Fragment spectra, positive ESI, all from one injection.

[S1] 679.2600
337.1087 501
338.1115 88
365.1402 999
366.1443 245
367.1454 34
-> Tentative formulas, best first: C33H43O15+, score 0.47; C31H44NaO15+, score 0.10. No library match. Eluted at 511 s.

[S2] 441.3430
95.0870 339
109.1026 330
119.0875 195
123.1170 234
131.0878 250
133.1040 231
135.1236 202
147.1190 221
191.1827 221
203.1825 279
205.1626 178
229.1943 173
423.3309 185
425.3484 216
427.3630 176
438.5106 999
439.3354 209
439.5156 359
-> Mass differences fit H2O to 423.3309. By mass alone: 109.1026 C8H13+, 95.0870 C7H11+. Formula: undetermined. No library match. Eluted at 498 s.

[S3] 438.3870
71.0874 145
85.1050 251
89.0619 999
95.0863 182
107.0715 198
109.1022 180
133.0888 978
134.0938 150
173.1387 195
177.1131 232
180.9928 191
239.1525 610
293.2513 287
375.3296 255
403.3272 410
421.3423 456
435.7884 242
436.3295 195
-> By mass alone: 109.1022 C8H13+, 95.0863 C7H11+, 71.0874 C5H11+. Formula: undetermined. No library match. Eluted at 468 s.

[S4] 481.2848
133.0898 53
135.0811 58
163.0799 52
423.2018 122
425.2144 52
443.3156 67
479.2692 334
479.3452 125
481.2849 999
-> Tentative composition C32H37N2O2+. This scan alone may not settle the call. Eluted at 496 s.

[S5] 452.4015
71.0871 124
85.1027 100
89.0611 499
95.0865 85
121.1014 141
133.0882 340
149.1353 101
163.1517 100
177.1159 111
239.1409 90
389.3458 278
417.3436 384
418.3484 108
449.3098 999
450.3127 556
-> By mass alone: 95.0865 C7H11+, 89.0611 C4H9O2+, 85.1027 C6H13+, 71.0871 C5H11+. Possible markers: 89.0611 (polyethylene glycol unit). Formula: undetermined. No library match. Eluted at 488 s.

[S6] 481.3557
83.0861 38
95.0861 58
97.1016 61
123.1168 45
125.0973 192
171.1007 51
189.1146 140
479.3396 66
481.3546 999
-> By mass alone: 97.1016 C7H13+, 83.0861 C6H11+. Tentative formulas, best first: C28H49O6+, score 0.31. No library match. Eluted at 516 s.

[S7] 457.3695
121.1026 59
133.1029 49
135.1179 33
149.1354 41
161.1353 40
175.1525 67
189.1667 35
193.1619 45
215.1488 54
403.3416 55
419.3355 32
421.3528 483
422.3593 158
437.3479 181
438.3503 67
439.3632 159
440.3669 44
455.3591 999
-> Mass differences fit H2O to 439.3632. By mass alone: 121.1026 C9H13+. Tentative formulas, best first: C27H53O3S+, score 0.10. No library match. Eluted at 484 s.

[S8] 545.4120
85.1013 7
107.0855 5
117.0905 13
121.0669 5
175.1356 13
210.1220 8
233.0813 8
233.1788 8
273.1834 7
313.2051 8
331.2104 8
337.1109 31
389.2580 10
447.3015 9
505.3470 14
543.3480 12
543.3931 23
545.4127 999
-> Tentative composition C32H58NaO5+. Another ion of the same compound would help confirm this. Eluted at 476 s.

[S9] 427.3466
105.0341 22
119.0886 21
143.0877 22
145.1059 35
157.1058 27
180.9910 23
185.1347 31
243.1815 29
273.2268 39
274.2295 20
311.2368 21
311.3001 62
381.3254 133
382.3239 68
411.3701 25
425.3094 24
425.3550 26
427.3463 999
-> Mass differences fit CH3NO to 382.3239. Formula: undetermined. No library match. Eluted at 478 s.

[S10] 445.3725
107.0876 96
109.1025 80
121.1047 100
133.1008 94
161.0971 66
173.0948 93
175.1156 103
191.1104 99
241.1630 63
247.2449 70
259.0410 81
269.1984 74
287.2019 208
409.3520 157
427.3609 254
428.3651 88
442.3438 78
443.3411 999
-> Tentative composition C29H49O3+. This scan alone may not settle the call. Much of the strong signal is not assigned to this ion. Eluted at 499 s.

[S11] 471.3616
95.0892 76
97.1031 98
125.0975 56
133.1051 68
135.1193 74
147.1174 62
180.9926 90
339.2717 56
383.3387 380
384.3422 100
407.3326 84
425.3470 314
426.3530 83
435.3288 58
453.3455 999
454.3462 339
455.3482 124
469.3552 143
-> Tentative composition C29H47N2O3+. This scan alone may not settle the call. Eluted at 473 s.

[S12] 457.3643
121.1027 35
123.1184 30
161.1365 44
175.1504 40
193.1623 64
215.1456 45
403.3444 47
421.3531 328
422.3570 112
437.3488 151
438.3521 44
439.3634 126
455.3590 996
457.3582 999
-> Tentative composition C30H47O3+. The selected precursor is its M+2 isotope peak. Eluted at 482 s.

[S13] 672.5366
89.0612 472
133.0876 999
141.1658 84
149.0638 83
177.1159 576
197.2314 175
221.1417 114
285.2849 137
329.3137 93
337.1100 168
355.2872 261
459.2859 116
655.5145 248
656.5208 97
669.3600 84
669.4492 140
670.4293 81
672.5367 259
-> Mass differences fit NH3 to 655.5145. By mass alone: 141.1658 C10H21+, 89.0612 C4H9O2+. Possible markers: 89.0612 (polyethylene glycol unit). Formula: undetermined. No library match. Eluted at 469 s.

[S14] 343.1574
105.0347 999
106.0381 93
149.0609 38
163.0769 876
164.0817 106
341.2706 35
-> Tentatively Di(propylene glycol) dibenzoate, CC(COCC(C)OC(=O)c1ccccc1)OC(=O)c1ccccc1 (C20H22O5, [M+H]+). Likely class: Benzene and substituted derivatives. Eluted at 525 s.
Assigned peaks: 163.0769 C10H11O2+; 105.0347 C7H5O+
Structure candidates for C20H22O5 [M+H]+, most likely first: Di(propylene glycol) dibenzoate, CC(COCC(C)OC(=O)c1ccccc1)OC(=O)c1ccccc1 (61%); 2-(2-benzoyloxypropoxy)propyl benzoate, CC(COC(=O)c1ccccc1)OCC(C)OC(=O)c1ccccc1 (11%); 3-(3-benzoyloxypropoxy)propyl benzoate, O=C(OCCCOCCCOC(=O)c1ccccc1)c1ccccc1 (10%); 2-(1-benzoyloxypropan-2-yloxy)propyl benzoate, CC(COC(=O)c1ccccc1)OC(C)COC(=O)c1ccccc1 (9%); none of these (9%)

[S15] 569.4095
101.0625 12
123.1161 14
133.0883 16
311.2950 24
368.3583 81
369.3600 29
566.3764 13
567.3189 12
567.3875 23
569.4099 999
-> Tentative composition C30H58NaO8+. Another ion of the same compound would help confirm this. Eluted at 514 s.

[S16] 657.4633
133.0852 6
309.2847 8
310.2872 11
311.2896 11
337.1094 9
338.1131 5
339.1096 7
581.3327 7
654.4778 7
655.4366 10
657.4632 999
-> Tentative composition C34H66NaO10+. This scan alone may not settle the call. Eluted at 509 s.

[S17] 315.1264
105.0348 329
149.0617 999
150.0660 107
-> [M+H]+ of C18H18O5; probably Diethylene glycol dibenzoate, O=C(OCCOCCOC(=O)c1ccccc1)c1ccccc1 or a near isomer. Eluted at 512 s.
Assigned peaks: 149.0617 C9H9O2+; 105.0348 C7H5O+
Structure candidates for C18H18O5 [M+H]+, most likely first: Diethylene glycol dibenzoate, O=C(OCCOCCOC(=O)c1ccccc1)c1ccccc1 (45%); none of these (55%)

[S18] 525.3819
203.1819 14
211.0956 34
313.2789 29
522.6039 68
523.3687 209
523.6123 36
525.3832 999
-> Tentative composition C28H54NaO7+. This scan alone may not settle the call. Eluted at 513 s.

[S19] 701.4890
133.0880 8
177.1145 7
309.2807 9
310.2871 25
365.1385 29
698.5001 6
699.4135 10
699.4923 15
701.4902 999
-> Tentative composition C36H70NaO11+. This scan alone may not settle the call. Eluted at 508 s.

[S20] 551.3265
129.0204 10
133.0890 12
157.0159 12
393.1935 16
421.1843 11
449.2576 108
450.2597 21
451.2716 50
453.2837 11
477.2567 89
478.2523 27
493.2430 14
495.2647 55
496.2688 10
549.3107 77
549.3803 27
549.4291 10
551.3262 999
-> C33H44FN2O4+; most likely C33H43FN2O4 as [M+H]+. No structure assigned. This scan alone may not settle the call. Eluted at 505 s.
Assigned peaks: 551.3262 C33H44FN2O4+ precursor; 495.2647 C29H36FN2O4+ (loss of C4H8); 477.2567 C29H34FN2O3+ (loss of C4H10O); 421.1843 C26H26FO4+
Structure candidates for C33H43FN2O4 [M+H]+, most likely first: Cc1nc2c(cc(C3CCC(C)(C)CC3)n2C)c(-c2cc(F)c3c(c2C)CCCO3)c1C(OC(C)(C)C)C(=O)O (27%); none of these (73%)

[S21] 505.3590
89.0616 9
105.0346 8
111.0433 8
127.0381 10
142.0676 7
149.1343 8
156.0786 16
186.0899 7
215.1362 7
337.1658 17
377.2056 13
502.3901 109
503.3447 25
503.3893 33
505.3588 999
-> By mass alone: 149.1343 C11H17+, 89.0616 C4H9O2+. Formula: undetermined. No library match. Eluted at 483 s.

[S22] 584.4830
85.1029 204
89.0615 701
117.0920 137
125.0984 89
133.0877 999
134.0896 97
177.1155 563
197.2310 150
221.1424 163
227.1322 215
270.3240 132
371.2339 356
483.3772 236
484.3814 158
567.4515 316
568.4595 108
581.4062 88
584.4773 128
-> By mass alone: 89.0615 C4H9O2+, 85.1029 C6H13+. Possible markers: 89.0615 (polyethylene glycol unit). Formula: undetermined. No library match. Eluted at 471 s.

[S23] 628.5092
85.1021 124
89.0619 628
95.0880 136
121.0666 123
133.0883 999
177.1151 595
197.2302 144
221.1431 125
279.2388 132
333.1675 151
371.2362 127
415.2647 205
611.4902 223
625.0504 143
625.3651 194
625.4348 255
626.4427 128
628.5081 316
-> By mass alone: 85.1021 C6H13+. Formula: undetermined. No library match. Eluted at 484 s.

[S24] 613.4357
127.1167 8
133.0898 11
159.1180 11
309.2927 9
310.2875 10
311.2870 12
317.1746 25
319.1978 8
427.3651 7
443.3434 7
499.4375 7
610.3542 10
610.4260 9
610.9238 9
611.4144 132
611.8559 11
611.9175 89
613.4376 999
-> Tentative composition C32H62NaO9+. Another ion of the same compound would help confirm this. Eluted at 512 s.

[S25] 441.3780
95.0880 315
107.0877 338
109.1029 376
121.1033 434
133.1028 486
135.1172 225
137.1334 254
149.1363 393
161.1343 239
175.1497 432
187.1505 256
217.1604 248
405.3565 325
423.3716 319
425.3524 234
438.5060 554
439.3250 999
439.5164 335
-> C30H49O2+; most likely C30H48O2 as [M+H]+. No structure assigned. This scan alone may not settle the call. Eluted at 500 s.
Assigned peaks: 405.3565 C30H45+ (loss of 2 H2O); 217.1604 C15H21O+; 187.1505 C14H19+; 175.1497 C13H19+; 161.1343 C12H17+; 137.1334 C10H17+; 135.1172 C10H15+; 133.1028 C10H13+; 121.1033 C9H13+; 109.1029 C8H13+

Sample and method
Sample origin: Homo sapiens
Instrument: maXis
Study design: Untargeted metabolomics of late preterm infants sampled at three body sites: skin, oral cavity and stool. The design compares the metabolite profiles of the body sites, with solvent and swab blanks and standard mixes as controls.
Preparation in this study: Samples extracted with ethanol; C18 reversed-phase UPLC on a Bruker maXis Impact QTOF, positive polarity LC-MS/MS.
Material: oral cavity swab
Clinical group: healthy late preterm infant
Method: C18 RP-UPLC maXis Impact positive mode
MassIVE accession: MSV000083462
